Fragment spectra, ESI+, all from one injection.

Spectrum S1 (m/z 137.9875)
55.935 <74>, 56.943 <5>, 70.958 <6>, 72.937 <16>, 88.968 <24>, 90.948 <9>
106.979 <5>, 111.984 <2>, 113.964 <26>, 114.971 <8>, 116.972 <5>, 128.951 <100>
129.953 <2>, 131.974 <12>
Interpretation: Reads as inorganic or metal-containing ion. Confidence 0.80. RT = 722 s

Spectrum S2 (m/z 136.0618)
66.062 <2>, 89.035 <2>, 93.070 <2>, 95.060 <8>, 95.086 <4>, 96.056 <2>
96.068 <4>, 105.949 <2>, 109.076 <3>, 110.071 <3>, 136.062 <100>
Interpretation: Best ion formula, uncertain: C5H6N5+. RT = 683 s

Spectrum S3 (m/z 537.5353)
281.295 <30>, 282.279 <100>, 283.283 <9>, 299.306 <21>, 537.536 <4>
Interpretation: [M+H]+ of C34H68N2O2; a weak lead is N-[2-(hexadecanoylamino)ethyl]hexadecanamide, CCCCCCCCCCCCCCCC(=O)NCCNC(=O)CCCCCCCCCCCCCCC or something close to it. Likely class: Fatty Acyls. Confidence 0.68. RT = 704 s.
Structure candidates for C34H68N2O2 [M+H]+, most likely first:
N-[2-(hexadecanoylamino)ethyl]hexadecanamide, CCCCCCCCCCCCCCCC(=O)NCCNC(=O)CCCCCCCCCCCCCCC (68%)
something else (32%)
Peak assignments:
537.536 C34H69N2O2+ (precursor)
299.306 C18H39N2O+
282.279 C18H36NO+
281.295 C18H37N2+

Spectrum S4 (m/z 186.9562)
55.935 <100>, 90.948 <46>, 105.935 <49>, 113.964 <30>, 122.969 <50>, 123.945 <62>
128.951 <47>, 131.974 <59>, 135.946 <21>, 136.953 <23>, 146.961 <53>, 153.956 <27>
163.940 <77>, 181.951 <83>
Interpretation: Reads as inorganic or metal-containing ion. Confidence 0.80. RT = 720 s

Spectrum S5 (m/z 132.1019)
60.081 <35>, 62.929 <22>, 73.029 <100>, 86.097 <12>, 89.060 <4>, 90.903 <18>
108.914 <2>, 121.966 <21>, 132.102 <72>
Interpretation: Likely formula C6H14NO2 ([M]+, ion C6H14NO2+). Likely class: Organonitrogen compounds. Confidence 0.78. RT = 710 s.
Structure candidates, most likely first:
2-formyloxyethyl(trimethyl)azanium, C[N+](C)(C)CCOC=O as [M]+ (44%)
Beta-alanine betaine, C[N+](C)(C)CCC(=O)[O-] as [M+H]+ (11%)
something else (45%)
Peak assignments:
132.102 C6H14NO2+ (precursor)
86.097 C5H12N+
73.029 C3H5O2+
60.081 C3H10N+

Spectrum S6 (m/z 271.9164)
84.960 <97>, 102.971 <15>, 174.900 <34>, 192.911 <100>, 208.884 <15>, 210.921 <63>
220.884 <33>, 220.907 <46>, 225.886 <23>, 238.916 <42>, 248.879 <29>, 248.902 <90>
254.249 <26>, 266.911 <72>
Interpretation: Reads as inorganic or metal-containing ion. Confidence 0.80. RT = 719 s

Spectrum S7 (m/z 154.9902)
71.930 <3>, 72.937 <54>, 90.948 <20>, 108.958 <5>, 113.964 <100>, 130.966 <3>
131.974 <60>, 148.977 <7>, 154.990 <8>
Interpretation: Reads as inorganic or metal-containing ion. Confidence 0.80. RT = 720 s

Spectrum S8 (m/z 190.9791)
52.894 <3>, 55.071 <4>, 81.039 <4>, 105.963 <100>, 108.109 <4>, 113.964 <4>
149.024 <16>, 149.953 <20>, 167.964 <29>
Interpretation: Reads as inorganic or metal-containing ion. Confidence 0.80. RT = 717 s

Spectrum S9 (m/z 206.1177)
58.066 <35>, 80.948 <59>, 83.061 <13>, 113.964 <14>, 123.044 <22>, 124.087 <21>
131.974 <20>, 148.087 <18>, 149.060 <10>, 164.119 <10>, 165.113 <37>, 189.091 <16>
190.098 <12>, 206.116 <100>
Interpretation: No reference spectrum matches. No formula scored well. Neutral losses: NH3 to 189.091. By mass alone: 165.113 C8H13N4+, 164.119 C9H14N3+, 148.087 C8H10N3+, 123.044 C7H7O2+, 83.061 C4H7N2+, 58.066 C3H8N+. RT = 712 s

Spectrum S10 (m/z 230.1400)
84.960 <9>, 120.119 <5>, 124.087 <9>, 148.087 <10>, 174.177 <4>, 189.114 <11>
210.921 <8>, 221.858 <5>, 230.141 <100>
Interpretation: Ion formula C12H16N5+; adduct and structure open. This scan alone may not settle the call. RT = 712 s

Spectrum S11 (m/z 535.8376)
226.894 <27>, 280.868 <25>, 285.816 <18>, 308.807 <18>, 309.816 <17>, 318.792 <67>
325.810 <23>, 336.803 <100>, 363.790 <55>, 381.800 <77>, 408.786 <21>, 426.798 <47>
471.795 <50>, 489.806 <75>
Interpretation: Reads as inorganic or metal-containing ion. Confidence 0.80. RT = 705 s

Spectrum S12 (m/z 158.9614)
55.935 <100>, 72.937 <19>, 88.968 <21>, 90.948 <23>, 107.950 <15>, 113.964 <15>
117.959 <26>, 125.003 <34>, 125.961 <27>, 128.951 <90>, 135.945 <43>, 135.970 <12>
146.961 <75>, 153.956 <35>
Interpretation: Reads as inorganic or metal-containing ion. Confidence 0.80. RT = 719 s

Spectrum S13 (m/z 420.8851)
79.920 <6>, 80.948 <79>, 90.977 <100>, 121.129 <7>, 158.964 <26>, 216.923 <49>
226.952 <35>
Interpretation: Reads as inorganic or metal-containing ion. Confidence 0.80. RT = 713 s

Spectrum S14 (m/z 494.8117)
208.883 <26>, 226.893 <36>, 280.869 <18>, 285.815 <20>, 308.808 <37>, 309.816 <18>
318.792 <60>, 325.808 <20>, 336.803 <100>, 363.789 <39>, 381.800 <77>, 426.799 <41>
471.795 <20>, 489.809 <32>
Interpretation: Reads as inorganic or metal-containing ion. Confidence 0.80. RT = 699 s

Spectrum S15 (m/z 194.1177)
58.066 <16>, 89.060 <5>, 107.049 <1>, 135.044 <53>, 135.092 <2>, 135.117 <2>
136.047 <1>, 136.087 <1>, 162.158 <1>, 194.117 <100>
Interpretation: [M]+ of C11H16NO2; a weak lead is (4-carboxyphenyl)methyl-trimethylazanium, C[N+](C)(C)Cc1ccc(C(=O)O)cc1 or something close to it. Confidence 0.52. RT = 712 s.
Structure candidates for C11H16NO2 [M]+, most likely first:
(4-carboxyphenyl)methyl-trimethylazanium, C[N+](C)(C)Cc1ccc(C(=O)O)cc1 (34%)
(3-carboxyphenyl)methyl-trimethylazanium, C[N+](C)(C)Cc1cccc(C(=O)O)c1 (6%)
something else (60%)
Peak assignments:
194.117 C11H16NO2+ (precursor)
135.117 C10H15+
135.044 C8H7O2+
58.066 C3H8N+

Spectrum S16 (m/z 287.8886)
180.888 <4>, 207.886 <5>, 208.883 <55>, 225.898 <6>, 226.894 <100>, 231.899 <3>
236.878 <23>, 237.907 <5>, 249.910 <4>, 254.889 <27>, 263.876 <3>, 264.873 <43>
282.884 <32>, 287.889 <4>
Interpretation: Reads as inorganic or metal-containing ion. Confidence 0.80. RT = 718 s

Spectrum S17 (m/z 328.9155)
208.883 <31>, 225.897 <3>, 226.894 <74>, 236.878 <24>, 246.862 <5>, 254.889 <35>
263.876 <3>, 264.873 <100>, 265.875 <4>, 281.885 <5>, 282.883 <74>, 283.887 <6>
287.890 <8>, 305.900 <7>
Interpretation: Reads as inorganic or metal-containing ion. Confidence 0.80. RT = 718 s

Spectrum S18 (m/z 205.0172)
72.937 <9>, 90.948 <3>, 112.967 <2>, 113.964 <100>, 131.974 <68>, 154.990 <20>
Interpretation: Reads as inorganic or metal-containing ion. Confidence 0.80. RT = 719 s

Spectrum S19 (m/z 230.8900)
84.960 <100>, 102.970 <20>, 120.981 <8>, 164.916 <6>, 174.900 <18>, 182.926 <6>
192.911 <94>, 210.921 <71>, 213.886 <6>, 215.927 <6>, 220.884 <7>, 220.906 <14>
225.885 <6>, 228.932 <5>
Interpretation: Reads as inorganic or metal-containing ion. Confidence 0.80. RT = 719 s

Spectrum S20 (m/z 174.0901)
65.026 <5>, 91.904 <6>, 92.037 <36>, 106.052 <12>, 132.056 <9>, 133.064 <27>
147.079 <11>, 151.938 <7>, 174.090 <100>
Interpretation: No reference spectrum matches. No formula scored well. Neutral losses: HCN to 147.079. By mass alone: 132.056 C7H6N3+. RT = 701 s

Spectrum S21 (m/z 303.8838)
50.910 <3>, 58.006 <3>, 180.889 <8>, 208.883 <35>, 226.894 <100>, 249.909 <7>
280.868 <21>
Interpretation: Reads as inorganic or metal-containing ion. Confidence 0.80. RT = 705 s

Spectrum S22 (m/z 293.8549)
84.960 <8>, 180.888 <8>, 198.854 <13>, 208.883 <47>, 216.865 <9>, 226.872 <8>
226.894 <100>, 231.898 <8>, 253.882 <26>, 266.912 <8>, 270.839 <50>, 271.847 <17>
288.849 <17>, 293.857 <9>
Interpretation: Reads as inorganic or metal-containing ion. Confidence 0.80. RT = 721 s

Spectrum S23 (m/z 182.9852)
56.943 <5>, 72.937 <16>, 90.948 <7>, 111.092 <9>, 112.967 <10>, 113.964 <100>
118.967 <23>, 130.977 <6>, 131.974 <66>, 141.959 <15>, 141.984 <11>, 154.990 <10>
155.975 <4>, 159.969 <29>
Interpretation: Reads as inorganic or metal-containing ion. Confidence 0.80. RT = 714 s

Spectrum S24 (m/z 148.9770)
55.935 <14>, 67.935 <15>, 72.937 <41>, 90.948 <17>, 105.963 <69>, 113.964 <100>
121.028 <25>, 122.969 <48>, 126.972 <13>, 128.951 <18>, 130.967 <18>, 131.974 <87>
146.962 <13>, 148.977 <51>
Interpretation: Reads as inorganic or metal-containing ion. Confidence 0.80. RT = 720 s

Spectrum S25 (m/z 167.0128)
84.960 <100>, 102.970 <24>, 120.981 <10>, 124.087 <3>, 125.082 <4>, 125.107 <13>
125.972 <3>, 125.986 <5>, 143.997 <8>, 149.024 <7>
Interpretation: Reads as inorganic or metal-containing ion. Confidence 0.80. RT = 716 s

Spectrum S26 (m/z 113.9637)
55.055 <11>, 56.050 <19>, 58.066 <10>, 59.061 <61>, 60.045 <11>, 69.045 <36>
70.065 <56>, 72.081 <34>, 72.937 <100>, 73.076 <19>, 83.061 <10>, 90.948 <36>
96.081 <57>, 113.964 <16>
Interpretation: Reads as iron adduct ion (FeC2H4NO+). This scan alone may not settle the call. Confidence 0.95. RT = 711 s

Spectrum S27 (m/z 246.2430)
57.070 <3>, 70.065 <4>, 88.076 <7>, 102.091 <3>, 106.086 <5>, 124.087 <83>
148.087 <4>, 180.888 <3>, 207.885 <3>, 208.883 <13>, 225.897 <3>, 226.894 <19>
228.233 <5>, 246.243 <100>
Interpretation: Best ion formula, uncertain: C14H32NO2+. RT = 715 s

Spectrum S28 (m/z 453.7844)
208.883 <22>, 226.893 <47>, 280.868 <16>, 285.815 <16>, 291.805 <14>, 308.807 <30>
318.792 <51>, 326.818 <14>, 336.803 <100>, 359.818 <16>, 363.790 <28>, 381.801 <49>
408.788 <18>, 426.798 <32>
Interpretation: Reads as inorganic or metal-containing ion. Confidence 0.80. RT = 696 s

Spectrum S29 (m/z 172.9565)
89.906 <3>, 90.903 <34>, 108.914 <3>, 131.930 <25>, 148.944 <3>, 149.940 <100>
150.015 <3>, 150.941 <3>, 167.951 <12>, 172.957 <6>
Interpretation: Reads as inorganic or metal-containing ion. Confidence 0.80. RT = 715 s

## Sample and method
Organism listed for the study: Bacteria
Mass spectrometer: Q Exactive
Strain: JB232
Title: Cheese culture extracts 20190516
Tags: cheese, bacteria, siderophore
MassIVE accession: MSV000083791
